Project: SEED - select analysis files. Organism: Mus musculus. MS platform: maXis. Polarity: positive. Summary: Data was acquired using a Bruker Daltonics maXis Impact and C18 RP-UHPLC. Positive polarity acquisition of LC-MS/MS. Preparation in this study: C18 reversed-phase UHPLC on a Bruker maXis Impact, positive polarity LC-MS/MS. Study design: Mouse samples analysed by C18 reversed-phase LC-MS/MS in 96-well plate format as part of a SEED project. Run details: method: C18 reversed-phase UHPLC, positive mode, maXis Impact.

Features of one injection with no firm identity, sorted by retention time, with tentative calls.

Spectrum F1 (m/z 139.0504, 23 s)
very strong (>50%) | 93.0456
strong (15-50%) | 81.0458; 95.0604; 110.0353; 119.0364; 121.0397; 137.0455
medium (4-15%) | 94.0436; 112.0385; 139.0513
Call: [M+H]+ of C6H6N2O2, probably Urocanic acid, O=C(O)C=Cc1cnc[nH]1. Likely class: Azoles.
Fragment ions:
m/z 121.0397 C6H5N2O+ (H2O lost)
m/z 112.0385 C5H6NO2+ (HCN lost)
m/z 95.0604 C5H7N2+ (CO2 lost)
m/z 93.0456 C5H5N2+ (CH2O2 lost)
Structure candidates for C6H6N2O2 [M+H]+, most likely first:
Urocanic acid, O=C(O)C=Cc1cnc[nH]1: 0.83
2-(1H-pyrimidin-6-ylidene)acetic acid, O=C(O)C=C1C=CN=CN1: 0.06
something else: 0.11

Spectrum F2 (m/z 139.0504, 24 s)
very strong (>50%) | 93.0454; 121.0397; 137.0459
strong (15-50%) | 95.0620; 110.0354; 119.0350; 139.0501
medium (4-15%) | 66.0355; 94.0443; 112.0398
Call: [M+H]+ of C6H6N2O2, probably Urocanic acid, O=C(O)C=Cc1cnc[nH]1. Likely class: Azoles.
Fragment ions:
m/z 121.0397 C6H5N2O+ (H2O lost)
m/z 112.0398 C5H6NO2+ (HCN lost)
m/z 93.0454 C5H5N2+ (CH2O2 lost)
Structure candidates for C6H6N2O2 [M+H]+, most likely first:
Urocanic acid, O=C(O)C=Cc1cnc[nH]1: 0.83
2-(1H-pyrimidin-6-ylidene)acetic acid, O=C(O)C=C1C=CN=CN1: 0.06
something else: 0.11

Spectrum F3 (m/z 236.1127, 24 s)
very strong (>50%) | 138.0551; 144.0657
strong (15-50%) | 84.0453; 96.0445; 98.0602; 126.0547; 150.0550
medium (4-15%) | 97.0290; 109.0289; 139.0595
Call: [M+H]+ of C9H17NO6; best candidate, uncertain: Methyl 2-acetamido-2-deoxy-glucopyranoside, COC1OC(CO)C(O)C(O)C1NC(C)=O. Likely class: Organooxygen compounds.
Fragment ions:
m/z 150.0550 C8H8NO2+ (CH10O4 lost)
m/z 144.0657 C6H10NO3+ (C3H8O3 lost)
m/z 138.0551 C7H8NO2+ (C2H10O4 lost)
m/z 126.0547 C6H8NO2+
m/z 109.0289 C6H5O2+
m/z 98.0602 C5H8NO+
m/z 97.0290 C5H5O2+
m/z 96.0445 C5H6NO+
m/z 84.0453 C4H6NO+
Structure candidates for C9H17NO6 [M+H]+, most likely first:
Methyl 2-acetamido-2-deoxy-glucopyranoside, COC1OC(CO)C(O)C(O)C1NC(C)=O: 0.53
COC1C(O)C(CO)OC(O)C1NC(C)=O: 0.12
something else: 0.35

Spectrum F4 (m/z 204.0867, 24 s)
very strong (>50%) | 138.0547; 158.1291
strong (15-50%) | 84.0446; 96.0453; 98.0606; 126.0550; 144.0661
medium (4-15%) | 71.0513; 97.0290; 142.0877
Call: Composition C8H14NO5+; not identified further.
Fragment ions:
m/z 144.0661 C6H10NO3+ (C2H4O2 lost)
m/z 138.0547 C7H8NO2+ (CH6O3 lost)
m/z 126.0550 C6H8NO2+ (C2H6O3 lost)
m/z 98.0606 C5H8NO+
m/z 97.0290 C5H5O2+
m/z 96.0453 C5H6NO+
m/z 84.0446 C4H6NO+
Structure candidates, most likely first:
N-acetylglucosamine, CC(=O)NC1C(O)OC(CO)C(O)C1O as [M+H-H2O]+: 0.07
CC(=O)NC1C2OCC(O2)C(O)C1O as [M+H]+: 0.06
something else: 0.87

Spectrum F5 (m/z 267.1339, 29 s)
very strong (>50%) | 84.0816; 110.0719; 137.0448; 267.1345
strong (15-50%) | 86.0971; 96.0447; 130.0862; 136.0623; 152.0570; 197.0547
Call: Composition C13H19N2O4+; not identified further. Likely class: Carboxylic acids and derivatives. This scan alone may not settle the call.
Fragment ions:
m/z 267.1345 C13H19N2O4+ precursor
m/z 136.0623 C7H8N2O+•
m/z 130.0862 C6H12NO2+
m/z 96.0447 C5H6NO+
m/z 86.0971 C5H12N+
m/z 84.0816 C5H10N+
Structure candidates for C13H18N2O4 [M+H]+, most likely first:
CC(=O)NC(CCCCn1ccc(=O)cc1)C(=O)O (in silico): 0.10
CC(=O)NC(CCCC[n+]1cccc(O)c1)C(=O)[O-] (in silico): 0.03
something else: 0.87

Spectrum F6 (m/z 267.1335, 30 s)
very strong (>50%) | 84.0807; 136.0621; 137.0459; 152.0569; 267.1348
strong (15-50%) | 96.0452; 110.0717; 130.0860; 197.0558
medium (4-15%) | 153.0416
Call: Tentative composition C13H19N2O4+. This scan alone may not settle the call.

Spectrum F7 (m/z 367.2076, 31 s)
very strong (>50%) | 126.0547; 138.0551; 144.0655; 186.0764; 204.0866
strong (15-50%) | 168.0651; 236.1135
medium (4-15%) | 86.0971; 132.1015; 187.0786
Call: By mass alone: 144.0655 C6H10NO3+, 138.0551 C7H8NO2+, 126.0547 C6H8NO2+. Candidate ion formulas, none certain: C15H31N2O8+ 0.33.

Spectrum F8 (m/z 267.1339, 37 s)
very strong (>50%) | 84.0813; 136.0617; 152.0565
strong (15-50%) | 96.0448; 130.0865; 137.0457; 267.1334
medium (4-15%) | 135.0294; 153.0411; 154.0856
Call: Composition C13H19N2O4+; not identified further. This scan alone may not settle the call.

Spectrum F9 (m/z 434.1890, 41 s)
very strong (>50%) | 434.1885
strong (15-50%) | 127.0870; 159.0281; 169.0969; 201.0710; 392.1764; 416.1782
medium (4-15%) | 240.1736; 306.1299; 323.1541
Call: Likely formula C17H31N5O4S2 ([M+H]+, ion C17H32N5O4S2+). This scan alone may not settle the call.
Fragment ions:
m/z 434.1885 C17H32N5O4S2+ precursor
m/z 416.1782 C17H30N5O3S2+ (H2O lost)
m/z 323.1541 C15H23N4O2S+
m/z 306.1299 C12H24N3O2S2+
m/z 169.0969 C8H13N2O2+
m/z 159.0281 C4H5N3O4+•
m/z 127.0870 C6H11N2O+

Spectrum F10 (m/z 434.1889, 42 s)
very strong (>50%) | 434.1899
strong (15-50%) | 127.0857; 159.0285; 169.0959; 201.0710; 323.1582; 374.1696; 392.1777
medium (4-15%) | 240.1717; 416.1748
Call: Likely formula C17H31N5O4S2 ([M+H]+, ion C17H32N5O4S2+). This scan alone may not settle the call.
Fragment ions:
m/z 434.1899 C17H32N5O4S2+ precursor
m/z 392.1777 C15H30N5O3S2+ (C2H2O lost)
m/z 169.0959 C6H11N5O+•
m/z 159.0285 C4H5N3O4+•

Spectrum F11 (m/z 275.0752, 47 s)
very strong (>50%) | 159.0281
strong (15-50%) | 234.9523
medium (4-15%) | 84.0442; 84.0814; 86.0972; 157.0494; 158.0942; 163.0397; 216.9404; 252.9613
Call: [M+Na]+ of C10H12N4O4; a weak lead is Deoxyinosine, O=c1[nH]cnc2c1ncn2C1CC(O)C(CO)O1 or something close to it. Likely class: Purine nucleosides.
Fragment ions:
m/z 159.0281 C5H4N4NaO+
m/z 84.0814 C5H10N+
m/z 84.0442 C4H6NO+
Structure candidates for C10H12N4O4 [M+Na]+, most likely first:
Deoxyinosine, O=c1[nH]cnc2c1ncn2C1CC(O)C(CO)O1: 0.44
something else: 0.56

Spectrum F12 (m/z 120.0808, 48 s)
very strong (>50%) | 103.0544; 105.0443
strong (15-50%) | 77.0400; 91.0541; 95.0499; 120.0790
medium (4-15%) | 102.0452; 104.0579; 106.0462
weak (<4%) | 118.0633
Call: Composition C8H10N+; not identified further. This scan alone may not settle the call.
Fragment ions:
m/z 103.0544 C8H7+ (NH3 lost)
m/z 91.0541 C7H7+ (CH3N lost)

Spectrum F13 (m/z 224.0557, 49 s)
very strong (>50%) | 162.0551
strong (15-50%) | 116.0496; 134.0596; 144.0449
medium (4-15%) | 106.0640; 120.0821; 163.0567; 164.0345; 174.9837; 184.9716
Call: Likely formula C10H9NO5 ([M+H]+, ion C10H10NO5+). This scan alone may not settle the call.
Fragment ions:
m/z 164.0345 C8H6NO3+ (C2H4O2 lost)
m/z 162.0551 C9H8NO2+ (CH2O3 lost)
m/z 144.0449 C9H6NO+ (CH4O4 lost)
m/z 134.0596 C8H8NO+ (C2H2O4 lost)
m/z 116.0496 C8H6N+
Structure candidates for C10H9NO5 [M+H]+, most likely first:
2,3-dihydro-3,5-dihydroxy-2-oxo-3-indoleacetic acid, O=C(O)CC1(O)C(=O)Nc2ccc(O)cc21: 0.37
something else: 0.63

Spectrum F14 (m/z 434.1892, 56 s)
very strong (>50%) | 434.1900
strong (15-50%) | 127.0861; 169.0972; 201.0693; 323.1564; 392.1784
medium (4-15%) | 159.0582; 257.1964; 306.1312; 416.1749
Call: Likely formula C17H31N5O4S2 ([M+H]+, ion C17H32N5O4S2+). This scan alone may not settle the call.
Fragment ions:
m/z 434.1900 C17H32N5O4S2+ precursor
m/z 392.1784 C15H30N5O3S2+ (C2H2O lost)
m/z 323.1564 C12H27N4O2S2+
m/z 306.1312 C12H24N3O2S2+
m/z 257.1964 C12H25N4O2+
m/z 169.0972 C8H13N2O2+
m/z 159.0582 C6H11N2OS+
m/z 127.0861 C6H11N2O+

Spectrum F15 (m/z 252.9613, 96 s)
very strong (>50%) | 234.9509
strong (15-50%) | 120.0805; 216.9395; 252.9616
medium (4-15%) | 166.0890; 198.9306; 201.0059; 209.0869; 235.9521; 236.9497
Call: Reads as inorganic or metal-containing ion.

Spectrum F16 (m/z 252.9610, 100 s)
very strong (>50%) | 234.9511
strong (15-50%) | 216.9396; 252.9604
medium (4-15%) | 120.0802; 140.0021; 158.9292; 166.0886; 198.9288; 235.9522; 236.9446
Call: Reads as inorganic or metal-containing ion.

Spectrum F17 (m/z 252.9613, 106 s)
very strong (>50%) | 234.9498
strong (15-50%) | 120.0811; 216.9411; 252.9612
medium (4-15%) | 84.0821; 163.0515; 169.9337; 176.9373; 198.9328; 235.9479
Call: Reads as inorganic or metal-containing ion.

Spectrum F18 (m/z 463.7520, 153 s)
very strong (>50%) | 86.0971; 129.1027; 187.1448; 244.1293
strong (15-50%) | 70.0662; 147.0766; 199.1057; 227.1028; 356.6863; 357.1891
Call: By mass alone: 147.0766 C5H11N2O3+, 129.1027 C6H13N2O+.

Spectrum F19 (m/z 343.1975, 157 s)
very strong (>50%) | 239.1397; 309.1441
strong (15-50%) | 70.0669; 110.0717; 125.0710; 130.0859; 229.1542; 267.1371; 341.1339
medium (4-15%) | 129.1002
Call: Likely formula C15H26N4O5 ([M+H]+, ion C15H27N4O5+).
Fragment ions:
m/z 239.1397 C12H19N2O3+
m/z 229.1542 C11H21N2O3+
m/z 130.0859 C6H12NO2+
m/z 125.0710 C6H9N2O+
m/z 110.0717 C5H8N3+

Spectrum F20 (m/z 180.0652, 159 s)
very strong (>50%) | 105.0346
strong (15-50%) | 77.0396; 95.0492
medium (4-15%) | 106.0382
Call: Composition C9H10NO3+; not identified further. This scan alone may not settle the call.

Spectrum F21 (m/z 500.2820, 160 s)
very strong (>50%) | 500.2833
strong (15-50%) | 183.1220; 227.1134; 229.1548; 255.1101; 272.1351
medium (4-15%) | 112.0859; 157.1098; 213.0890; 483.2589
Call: Likely formula C21H37N7O7 ([M+H]+, ion C21H38N7O7+).
Fragment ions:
m/z 500.2833 C21H38N7O7+ precursor
m/z 272.1351 C10H18N5O4+
m/z 255.1101 C12H17NO5+•
m/z 229.1548 C11H21N2O3+
m/z 213.0890 C10H9N6+

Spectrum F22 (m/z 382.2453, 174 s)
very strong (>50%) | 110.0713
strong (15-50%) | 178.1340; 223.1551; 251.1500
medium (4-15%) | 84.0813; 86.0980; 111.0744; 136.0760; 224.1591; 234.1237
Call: [M+H]+ of C18H31N5O4; a weak lead is CCC(C)C(NC(=O)C(NC(=O)C(N)Cc1cnc[nH]1)C(C)CC)C(=O)O or something close to it. Likely class: Polypeptides.
Fragment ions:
m/z 251.1500 C12H19N4O2+
m/z 234.1237 C12H16N3O2+
m/z 223.1551 C11H19N4O+
m/z 178.1340 C10H16N3+
m/z 136.0760 C8H10NO+
m/z 110.0713 C5H8N3+
m/z 84.0813 C5H10N+
Structure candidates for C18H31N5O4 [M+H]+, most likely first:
CC(C)CC(NC(=O)C(CC(C)C)NC(=O)C(N)Cc1cnc[nH]1)C(=O)O: 0.16
CCC(C)C(NC(=O)C(CC(C)C)NC(=O)C(N)Cc1cnc[nH]1)C(=O)O: 0.08
CCC(C)C(NC(=O)C(NC(=O)C(N)Cc1cnc[nH]1)C(C)CC)C(=O)O: 0.08
CCC(C)C(NC(=O)C(N)Cc1cnc[nH]1)C(=O)NC(CC(C)C)C(=O)O: 0.06
something else: 0.62

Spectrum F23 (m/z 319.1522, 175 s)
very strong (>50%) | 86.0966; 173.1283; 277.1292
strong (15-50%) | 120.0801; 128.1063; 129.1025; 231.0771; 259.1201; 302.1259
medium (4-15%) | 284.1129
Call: Tentative composition C14H19N6O3+. This scan alone may not settle the call.
Fragment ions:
m/z 302.1259 C14H16N5O3+ (NH3 lost)
m/z 277.1292 C13H17N4O3+ (CH2N2 lost)
m/z 231.0771 C12H11N2O3+ (C2H8N4 lost)
m/z 129.1025 C6H13N2O+
m/z 128.1063 C7H14NO+
m/z 120.0801 C8H10N+
m/z 86.0966 C5H12N+

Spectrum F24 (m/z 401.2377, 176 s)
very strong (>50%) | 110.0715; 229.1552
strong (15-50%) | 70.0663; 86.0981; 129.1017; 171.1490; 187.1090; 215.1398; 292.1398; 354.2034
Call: By mass alone: 171.1490 C9H19N2O+, 110.0715 C5H8N3+. Often a marker: 110.0715 (histidine immonium); isomers are possible.

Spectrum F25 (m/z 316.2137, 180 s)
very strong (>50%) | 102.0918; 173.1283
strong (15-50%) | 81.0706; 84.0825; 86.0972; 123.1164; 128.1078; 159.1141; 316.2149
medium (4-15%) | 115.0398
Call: By mass alone: 123.1164 C9H15+, 102.0918 C5H12NO+.

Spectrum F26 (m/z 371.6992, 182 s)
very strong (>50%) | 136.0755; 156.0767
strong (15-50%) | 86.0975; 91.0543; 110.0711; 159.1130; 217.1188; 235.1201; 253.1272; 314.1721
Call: By mass alone: 159.1130 C7H15N2O2+, 156.0767 C6H10N3O2+, 136.0755 C8H10NO+, 110.0711 C5H8N3+, 91.0543 C7H7+. Often a marker: 136.0755 (tyrosine immonium), 110.0711 (histidine immonium), 91.0543 (benzyl or tropylium); isomers are possible.

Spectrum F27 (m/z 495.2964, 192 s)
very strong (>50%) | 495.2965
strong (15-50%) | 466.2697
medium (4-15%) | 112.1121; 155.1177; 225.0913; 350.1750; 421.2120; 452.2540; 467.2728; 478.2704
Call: Likely formula C28H38N4O4 ([M+H]+, ion C28H39N4O4+). Likely class: Macrolactams.
Fragment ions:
m/z 495.2965 C28H39N4O4+ precursor
m/z 478.2704 C28H36N3O4+ (NH3 lost)
m/z 466.2697 C27H36N3O4+ (CH3N lost)
m/z 452.2540 C26H34N3O4+ (C2H5N lost)
m/z 421.2120 C25H29N2O4+ (C3H10N2 lost)
m/z 350.1750 C22H24NO3+
m/z 225.0913 C15H13O2+
m/z 155.1177 C8H15N2O+
m/z 112.1121 C7H14N+
Structure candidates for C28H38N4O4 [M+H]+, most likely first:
O=C1CC2NCCCNCCCCN(CCCN1)C(=O)CCc1ccc(O)c(c1)Oc1ccc2cc1 (in silico): 0.17
something else: 0.83

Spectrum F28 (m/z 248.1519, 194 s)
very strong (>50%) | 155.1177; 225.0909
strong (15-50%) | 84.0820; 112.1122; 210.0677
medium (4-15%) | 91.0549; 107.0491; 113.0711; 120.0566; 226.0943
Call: By mass alone: 155.1177 C8H15N2O+, 113.0711 C5H9N2O+, 112.1122 C7H14N+.

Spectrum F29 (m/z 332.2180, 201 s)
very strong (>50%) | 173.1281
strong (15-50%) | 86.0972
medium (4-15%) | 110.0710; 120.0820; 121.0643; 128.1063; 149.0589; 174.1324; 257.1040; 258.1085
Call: Tentative composition C15H30N3O5+.
Fragment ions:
m/z 173.1281 C8H17N2O2+
m/z 149.0589 C9H9O2+
m/z 128.1063 C7H14NO+
m/z 121.0643 C8H9O+
m/z 110.0710 C5H8N3+
m/z 86.0972 C5H12N+
Structure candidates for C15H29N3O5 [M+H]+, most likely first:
Ser-Leu-Leu, CC(C)CC(NC(=O)C(CC(C)C)NC(=O)C(N)CO)C(=O)O: 0.15
Ser-Ile-Ile, CCC(C)C(NC(=O)C(NC(=O)C(N)CO)C(C)CC)C(=O)O: 0.04
Thr-Val-Leu, CC(C)CC(NC(=O)C(NC(=O)C(N)C(C)O)C(C)C)C(=O)O: 0.04
Ser-Ile-Leu, CCC(C)C(NC(=O)C(N)CO)C(=O)NC(CC(C)C)C(=O)O: 0.04
Ser-Leu-Ile, CCC(C)C(NC(=O)C(CC(C)C)NC(=O)C(N)CO)C(=O)O: 0.03
something else: 0.70

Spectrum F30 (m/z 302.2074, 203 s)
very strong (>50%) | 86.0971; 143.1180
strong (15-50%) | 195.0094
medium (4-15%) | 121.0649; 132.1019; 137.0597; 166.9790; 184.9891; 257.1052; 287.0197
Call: Likely formula C14H27N3O4 ([M+H]+, ion C14H28N3O4+). This scan alone may not settle the call.
Fragment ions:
m/z 143.1180 C7H15N2O+
m/z 137.0597 C8H9O2+
m/z 132.1019 C6H14NO2+
m/z 121.0649 C8H9O+
m/z 86.0971 C5H12N+
Structure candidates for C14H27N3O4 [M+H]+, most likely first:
Gly-Ile-Ile, CCC(C)C(NC(=O)C(NC(=O)CN)C(C)CC)C(=O)O: 0.15
Gly-Leu-Ile, CCC(C)C(NC(=O)C(CC(C)C)NC(=O)CN)C(=O)O: 0.04
Gly-Ile-Leu, CCC(C)C(NC(=O)CN)C(=O)NC(CC(C)C)C(=O)O: 0.04
something else: 0.77

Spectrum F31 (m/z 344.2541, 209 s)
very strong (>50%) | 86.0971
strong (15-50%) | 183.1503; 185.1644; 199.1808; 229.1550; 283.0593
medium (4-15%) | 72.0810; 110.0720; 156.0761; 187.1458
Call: [M+H]+ of C17H33N3O4; a weak lead is Leu-Val-Ile, CCC(C)C(NC(=O)C(NC(=O)C(N)CC(C)C)C(C)C)C(=O)O or something close to it.
Fragment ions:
m/z 229.1550 C11H21N2O3+
m/z 199.1808 C11H23N2O+
m/z 185.1644 C10H21N2O+
m/z 183.1503 C10H19N2O+
m/z 156.0761 C6H10N3O2+
m/z 110.0720 C5H8N3+
m/z 86.0971 C5H12N+
m/z 72.0810 C4H10N+

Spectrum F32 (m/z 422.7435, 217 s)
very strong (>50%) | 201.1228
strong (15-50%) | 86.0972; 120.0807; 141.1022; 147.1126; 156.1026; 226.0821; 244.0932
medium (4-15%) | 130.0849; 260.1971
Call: By mass alone: 147.1126 C6H15N2O2+, 141.1022 C7H13N2O+, 120.0807 C8H10N+. Often a marker: 120.0807 (phenylalanine immonium); isomers are possible.

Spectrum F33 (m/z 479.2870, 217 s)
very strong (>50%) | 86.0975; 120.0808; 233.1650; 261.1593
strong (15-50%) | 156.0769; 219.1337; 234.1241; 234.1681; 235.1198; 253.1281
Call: Tentative composition C24H39N4O6+.
Fragment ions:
m/z 261.1593 C15H21N2O2+
m/z 235.1198 C11H15N4O2+
m/z 234.1241 C12H16N3O2+
m/z 233.1650 C14H21N2O+
m/z 219.1337 C9H19N2O4+
m/z 156.0769 C6H10N3O2+
m/z 120.0808 C8H10N+

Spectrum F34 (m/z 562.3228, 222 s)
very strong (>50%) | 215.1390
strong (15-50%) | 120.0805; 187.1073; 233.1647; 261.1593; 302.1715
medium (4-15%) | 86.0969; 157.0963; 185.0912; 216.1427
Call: By mass alone: 120.0805 C8H10N+, 86.0969 C5H12N+. Often a marker: 120.0805 (phenylalanine immonium); isomers are possible.
